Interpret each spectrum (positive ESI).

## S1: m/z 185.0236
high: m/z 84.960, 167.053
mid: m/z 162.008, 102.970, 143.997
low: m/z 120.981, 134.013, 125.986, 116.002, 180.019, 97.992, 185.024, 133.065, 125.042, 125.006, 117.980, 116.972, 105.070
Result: Reads as calcium adduct ion (CaC5H9N2O3+). Observed at 3.0 min.

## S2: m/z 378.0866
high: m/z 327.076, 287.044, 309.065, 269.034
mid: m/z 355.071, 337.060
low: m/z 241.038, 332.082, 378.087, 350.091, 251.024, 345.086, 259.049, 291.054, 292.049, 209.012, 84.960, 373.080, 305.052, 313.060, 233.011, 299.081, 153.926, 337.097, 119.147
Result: Reads as metal adduct ion. Observed at 3.0 min.

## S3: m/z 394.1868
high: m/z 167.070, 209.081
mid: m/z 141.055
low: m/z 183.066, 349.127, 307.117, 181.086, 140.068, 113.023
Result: Likely formula C20H24O7 ([M+NH4]+, ion C20H28NO7+). Observed at 3.2 min.
Peak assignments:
  141.055 = C7H9O3+
  167.070 = C9H11O3+
  183.066 = C9H11O4+
  209.081 = C11H13O4+ loss of C9H15NO3
  307.117 = C16H19O6+ loss of C4H9NO
  349.127 = C18H21O7+ loss of C2H7N

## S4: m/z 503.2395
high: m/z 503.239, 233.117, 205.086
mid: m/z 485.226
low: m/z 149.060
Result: Best ion formula, uncertain: C26H35N2O8+. Observed at 3.0 min.
Peak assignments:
  149.060 = C9H9O2+
  205.086 = C12H13O3+
  233.117 = C14H17O3+
  485.226 = C26H33N2O7+ loss of H2O
  503.239 = C26H35N2O8+ precursor

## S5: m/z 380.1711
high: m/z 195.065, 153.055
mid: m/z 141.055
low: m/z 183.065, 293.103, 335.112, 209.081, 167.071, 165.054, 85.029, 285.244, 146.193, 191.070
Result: Best ion formula, uncertain: C19H26NO7+. Observed at 3.0 min.
Peak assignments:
  141.055 = C7H9O3+
  153.055 = C8H9O3+
  183.065 = C9H11O4+ loss of C10H15NO3
  195.065 = C10H11O4+ loss of C9H15NO3
  209.081 = C11H13O4+ loss of C8H13NO3
  293.103 = C15H17O6+ loss of C4H9NO
  335.112 = C17H19O7+ loss of C2H7N

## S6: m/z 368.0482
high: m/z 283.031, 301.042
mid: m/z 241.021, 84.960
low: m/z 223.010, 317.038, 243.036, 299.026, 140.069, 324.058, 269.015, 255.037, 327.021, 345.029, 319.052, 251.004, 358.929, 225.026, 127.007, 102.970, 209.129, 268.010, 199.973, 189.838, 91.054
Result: No confident match or formula. Observed at 2.9 min.

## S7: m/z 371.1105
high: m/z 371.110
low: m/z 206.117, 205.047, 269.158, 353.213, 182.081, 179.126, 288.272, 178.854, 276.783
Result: Composition C18H20NaO7+; not identified further. Another ion of the same compound would help confirm this. Observed at 3.2 min.

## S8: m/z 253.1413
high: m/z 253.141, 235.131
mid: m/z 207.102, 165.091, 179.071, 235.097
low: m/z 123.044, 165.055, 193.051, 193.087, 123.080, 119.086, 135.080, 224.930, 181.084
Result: Losses from the precursor: H2O to 235.131. Observed at 3.0 min.

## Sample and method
Organism or sample type: Bacillus subtilis
MS platform: Q Exactive
Title: Bacillus-Fungus interaction IV
Tags: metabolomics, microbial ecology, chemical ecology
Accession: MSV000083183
